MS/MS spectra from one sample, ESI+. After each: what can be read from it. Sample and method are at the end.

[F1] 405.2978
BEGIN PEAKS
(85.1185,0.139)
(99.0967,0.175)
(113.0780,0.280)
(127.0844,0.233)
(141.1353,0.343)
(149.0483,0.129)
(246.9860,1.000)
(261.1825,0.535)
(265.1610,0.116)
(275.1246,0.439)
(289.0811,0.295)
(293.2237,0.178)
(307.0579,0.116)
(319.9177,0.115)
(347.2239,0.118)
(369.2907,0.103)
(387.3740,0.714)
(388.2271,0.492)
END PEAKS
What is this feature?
Tentative composition C25H41O4+. A better scan would help confirm this. Much of the strong signal is not assigned to this ion. Retention 33.5 min.

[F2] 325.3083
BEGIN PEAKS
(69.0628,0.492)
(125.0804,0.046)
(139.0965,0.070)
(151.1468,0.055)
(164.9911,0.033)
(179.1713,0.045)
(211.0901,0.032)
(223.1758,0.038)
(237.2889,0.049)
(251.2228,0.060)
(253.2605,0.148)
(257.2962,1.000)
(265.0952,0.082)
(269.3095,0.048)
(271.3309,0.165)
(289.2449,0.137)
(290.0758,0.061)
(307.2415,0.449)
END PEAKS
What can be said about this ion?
Tentative composition C21H41O2+. A better scan would help confirm this. Much of the strong signal is not assigned to this ion. Retention 33.5 min.

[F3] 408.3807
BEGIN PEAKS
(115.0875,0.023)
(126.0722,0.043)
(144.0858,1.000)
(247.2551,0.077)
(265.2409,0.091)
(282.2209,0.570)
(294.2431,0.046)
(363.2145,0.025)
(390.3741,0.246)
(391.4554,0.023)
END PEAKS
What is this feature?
Composition C26H50NO2+; not identified further. A better scan would help confirm this. Much of the strong signal is not assigned to this ion. Retention 33.6 min.

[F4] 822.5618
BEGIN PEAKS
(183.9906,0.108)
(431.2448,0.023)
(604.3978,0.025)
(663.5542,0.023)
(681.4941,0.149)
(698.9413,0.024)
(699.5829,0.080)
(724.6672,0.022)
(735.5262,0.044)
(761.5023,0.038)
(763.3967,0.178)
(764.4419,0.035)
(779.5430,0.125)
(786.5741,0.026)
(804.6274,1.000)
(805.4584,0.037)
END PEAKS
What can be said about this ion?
Tentative composition C46H81NO9P+. A better scan would help confirm this. Much of the strong signal is not assigned to this ion. Retention 33.7 min.

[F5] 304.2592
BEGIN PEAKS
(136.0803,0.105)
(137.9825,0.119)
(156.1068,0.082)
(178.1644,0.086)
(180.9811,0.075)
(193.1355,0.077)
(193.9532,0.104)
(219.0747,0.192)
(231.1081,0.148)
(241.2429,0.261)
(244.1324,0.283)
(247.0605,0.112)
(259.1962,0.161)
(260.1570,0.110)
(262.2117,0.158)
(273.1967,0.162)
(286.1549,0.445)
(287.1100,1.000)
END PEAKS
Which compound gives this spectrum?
Composition C18H35NNaO+; not identified further. This ion alone may not settle the call. Much of the strong signal is not assigned to this ion. Retention 33.7 min.

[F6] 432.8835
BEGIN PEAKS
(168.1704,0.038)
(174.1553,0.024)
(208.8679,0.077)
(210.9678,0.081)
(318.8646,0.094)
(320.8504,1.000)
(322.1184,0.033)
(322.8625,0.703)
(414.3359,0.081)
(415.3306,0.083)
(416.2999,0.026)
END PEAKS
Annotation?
Reads as inorganic or metal-containing ion. A better scan would help confirm this. Confidence 0.78. Retention 33.8 min.

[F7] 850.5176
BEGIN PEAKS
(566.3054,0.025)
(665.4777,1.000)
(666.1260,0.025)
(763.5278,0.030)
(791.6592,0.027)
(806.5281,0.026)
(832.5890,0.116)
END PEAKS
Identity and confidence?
Composition C46H77NO11P+; not identified further. Likely class: Glycerophospholipids. A better scan would help confirm this. Confidence 0.91. Retention 33.8 min.

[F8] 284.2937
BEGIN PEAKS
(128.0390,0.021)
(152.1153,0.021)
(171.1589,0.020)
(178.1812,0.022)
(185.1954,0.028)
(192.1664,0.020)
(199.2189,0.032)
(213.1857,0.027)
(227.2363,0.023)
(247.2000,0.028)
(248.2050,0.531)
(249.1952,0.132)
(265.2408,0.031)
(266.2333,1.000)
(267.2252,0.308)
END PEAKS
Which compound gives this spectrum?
Tentative composition C18H38NO+. A better scan would help confirm this. Much of the strong signal is not assigned to this ion. Retention 33.9 min.

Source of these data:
Organism: Mus musculus
MS platform: LTQ Orbitrap Velos
Extract: MPLEx chloroform/methanol, lipid phase
Method: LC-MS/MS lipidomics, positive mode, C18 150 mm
Material: brain cortex
Strain: C57BL/6J
Time: 6 days
Treatment: wild-type West Nile virus
Title: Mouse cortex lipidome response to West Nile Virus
Tags: omics, lipidomics, WNV
MassIVE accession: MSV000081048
